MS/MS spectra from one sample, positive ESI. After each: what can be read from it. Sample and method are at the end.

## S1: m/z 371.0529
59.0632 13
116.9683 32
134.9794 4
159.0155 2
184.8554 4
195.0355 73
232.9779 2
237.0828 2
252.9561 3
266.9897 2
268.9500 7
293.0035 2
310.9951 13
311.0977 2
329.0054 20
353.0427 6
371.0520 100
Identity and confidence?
Reads as metal adduct ion. It comes off at 11.7 min.

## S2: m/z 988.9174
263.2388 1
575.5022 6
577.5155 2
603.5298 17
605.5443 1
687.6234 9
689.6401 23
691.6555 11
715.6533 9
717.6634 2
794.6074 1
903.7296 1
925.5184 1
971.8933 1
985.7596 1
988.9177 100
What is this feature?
No formula scored well. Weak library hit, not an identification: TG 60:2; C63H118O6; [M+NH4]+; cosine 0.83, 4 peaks. It comes off at 11.7 min.

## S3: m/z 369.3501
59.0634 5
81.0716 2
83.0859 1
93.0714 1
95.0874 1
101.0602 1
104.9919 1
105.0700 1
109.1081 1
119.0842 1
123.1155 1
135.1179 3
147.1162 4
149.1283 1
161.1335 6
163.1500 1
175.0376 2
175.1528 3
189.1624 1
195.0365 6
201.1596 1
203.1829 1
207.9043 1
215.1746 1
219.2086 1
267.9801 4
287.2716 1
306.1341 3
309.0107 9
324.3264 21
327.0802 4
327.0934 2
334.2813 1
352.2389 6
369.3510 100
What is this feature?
By mass alone: 161.1335 C12H17+, 149.1283 C6H17N2O2+, 135.1179 C10H15+, 105.0700 C8H9+. No formula scored well. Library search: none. It comes off at 13.8 min.

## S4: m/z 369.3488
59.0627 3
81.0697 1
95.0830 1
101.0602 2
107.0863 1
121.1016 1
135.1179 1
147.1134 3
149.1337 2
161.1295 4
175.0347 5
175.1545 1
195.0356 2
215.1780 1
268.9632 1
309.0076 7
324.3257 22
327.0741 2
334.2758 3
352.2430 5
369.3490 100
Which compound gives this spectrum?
By mass alone: 149.1337 C11H17+, 135.1179 C10H15+, 121.1016 C9H13+, 107.0863 C8H11+, 101.0602 C5H9O2+. No formula scored well. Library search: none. It comes off at 15.1 min.

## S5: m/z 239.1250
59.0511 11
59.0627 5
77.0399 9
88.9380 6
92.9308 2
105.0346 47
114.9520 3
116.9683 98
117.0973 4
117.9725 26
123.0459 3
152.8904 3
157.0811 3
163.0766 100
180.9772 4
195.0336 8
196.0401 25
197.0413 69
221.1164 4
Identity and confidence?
C13H19O4+; most likely C13H18O4 as [M+H]+. No structure assigned. It comes off at 15.6 min.

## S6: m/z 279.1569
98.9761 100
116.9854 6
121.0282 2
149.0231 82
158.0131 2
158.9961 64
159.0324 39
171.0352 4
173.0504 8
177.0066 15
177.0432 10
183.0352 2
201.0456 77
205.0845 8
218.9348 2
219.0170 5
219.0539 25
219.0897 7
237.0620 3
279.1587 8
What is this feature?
Probably not a sample metabolite as such: calcium adduct ion, CaC10H27N2O4+. It comes off at 16.9 min.

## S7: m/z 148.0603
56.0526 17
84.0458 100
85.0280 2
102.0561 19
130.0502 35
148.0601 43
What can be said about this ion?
Precursor loses H2O to 130.0502, CH2O2 to 102.0561, CH2O2 + H2O to 84.0458. By mass alone: 130.0502 C5H8NO3+, 102.0561 C4H8NO2+. No formula scored well. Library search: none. It comes off at 18.0 min.

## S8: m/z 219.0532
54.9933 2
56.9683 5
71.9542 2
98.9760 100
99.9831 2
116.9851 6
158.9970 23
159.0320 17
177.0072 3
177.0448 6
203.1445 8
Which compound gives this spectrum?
Reads as metal adduct ion. It comes off at 18.2 min.

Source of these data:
Sample origin: Homo sapiens
Method: positive mode
Material: serum
Clinical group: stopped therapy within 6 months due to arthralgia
Treatment: before aromatase inhibitor therapy
Time: baseline
Data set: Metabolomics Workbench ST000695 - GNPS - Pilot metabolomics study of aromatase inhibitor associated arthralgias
